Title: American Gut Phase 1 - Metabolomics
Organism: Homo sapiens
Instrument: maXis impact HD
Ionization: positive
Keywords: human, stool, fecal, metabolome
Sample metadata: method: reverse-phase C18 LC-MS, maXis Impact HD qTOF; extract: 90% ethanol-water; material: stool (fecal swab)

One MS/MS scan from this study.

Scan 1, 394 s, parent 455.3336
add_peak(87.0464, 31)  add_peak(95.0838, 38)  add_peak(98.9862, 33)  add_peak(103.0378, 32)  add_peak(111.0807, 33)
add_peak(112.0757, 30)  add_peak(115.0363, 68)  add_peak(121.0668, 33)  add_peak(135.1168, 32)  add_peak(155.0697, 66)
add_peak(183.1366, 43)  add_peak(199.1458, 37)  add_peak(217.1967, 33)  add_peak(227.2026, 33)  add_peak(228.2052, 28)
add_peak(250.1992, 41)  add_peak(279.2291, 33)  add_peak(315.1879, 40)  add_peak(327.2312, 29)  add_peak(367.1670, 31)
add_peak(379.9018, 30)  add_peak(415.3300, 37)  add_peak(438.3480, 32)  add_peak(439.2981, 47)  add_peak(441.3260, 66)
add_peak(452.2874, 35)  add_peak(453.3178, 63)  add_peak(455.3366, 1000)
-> Ion formula probably C24H48NaO6+.
